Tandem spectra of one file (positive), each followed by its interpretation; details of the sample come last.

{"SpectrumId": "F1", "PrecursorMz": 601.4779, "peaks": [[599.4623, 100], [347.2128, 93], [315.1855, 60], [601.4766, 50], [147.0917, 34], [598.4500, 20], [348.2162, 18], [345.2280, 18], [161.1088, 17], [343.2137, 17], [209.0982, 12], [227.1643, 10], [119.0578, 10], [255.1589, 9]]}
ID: By mass alone: 147.0917 C9H11N2+. No formula scored well. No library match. Elutes at 610 s.

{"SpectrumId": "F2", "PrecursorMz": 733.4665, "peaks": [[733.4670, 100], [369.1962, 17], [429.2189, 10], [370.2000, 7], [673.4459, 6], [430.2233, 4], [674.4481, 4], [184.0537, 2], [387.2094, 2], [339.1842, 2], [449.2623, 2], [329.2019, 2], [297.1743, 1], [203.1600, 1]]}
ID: No formula scored well. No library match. Elutes at 533 s.

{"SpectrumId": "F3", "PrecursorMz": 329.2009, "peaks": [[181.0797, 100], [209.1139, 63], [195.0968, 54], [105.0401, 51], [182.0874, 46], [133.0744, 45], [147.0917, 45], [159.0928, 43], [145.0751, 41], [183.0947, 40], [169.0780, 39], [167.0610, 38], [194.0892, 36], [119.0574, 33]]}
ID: By mass alone: 147.0917 C9H11N2+. No formula scored well. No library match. Elutes at 628 s.

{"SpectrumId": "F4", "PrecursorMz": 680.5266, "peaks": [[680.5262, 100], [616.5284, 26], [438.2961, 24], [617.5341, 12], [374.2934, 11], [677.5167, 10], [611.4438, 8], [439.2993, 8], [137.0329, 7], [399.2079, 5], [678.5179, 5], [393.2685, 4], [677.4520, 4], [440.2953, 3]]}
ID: No formula scored well. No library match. Elutes at 623 s.

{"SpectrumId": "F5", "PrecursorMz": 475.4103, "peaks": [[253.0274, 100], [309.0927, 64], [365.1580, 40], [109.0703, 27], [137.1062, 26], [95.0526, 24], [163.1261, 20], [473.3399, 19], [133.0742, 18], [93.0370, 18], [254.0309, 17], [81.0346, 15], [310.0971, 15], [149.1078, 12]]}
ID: By mass alone: 149.1078 C9H13N2+. No formula scored well. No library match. Elutes at 566 s.

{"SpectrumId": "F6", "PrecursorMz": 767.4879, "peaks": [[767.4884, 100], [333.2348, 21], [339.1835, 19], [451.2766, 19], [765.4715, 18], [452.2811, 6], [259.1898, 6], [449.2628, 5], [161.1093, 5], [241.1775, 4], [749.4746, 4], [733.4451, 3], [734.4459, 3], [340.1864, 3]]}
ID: Mass differences fit H2O to 749.4746. No formula scored well. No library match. Elutes at 477 s.

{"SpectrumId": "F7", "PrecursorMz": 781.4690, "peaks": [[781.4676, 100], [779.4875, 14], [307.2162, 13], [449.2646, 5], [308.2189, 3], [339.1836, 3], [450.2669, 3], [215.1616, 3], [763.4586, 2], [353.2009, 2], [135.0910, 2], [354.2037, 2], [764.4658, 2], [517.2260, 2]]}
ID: Mass differences fit H2O to 763.4586. No formula scored well. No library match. Elutes at 501 s.

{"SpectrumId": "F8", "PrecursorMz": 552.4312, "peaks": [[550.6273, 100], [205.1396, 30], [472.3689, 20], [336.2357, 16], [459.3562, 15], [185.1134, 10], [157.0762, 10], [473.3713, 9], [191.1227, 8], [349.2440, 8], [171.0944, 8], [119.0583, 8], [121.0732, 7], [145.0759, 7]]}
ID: By mass alone: 157.0762 C10H9N2+, 145.0759 C9H9N2+. No formula scored well. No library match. Elutes at 680 s.

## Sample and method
Species: Lobophytum sp.
MS platform: maXis
Study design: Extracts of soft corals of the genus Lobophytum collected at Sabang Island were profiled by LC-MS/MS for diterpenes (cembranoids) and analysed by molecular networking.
Sample: material: soft coral extract
Project: Soft Coral Lobophytum in Sabang Island 2020
Keywords: Soft Coral, Diterpene, Cembranoids
Accession: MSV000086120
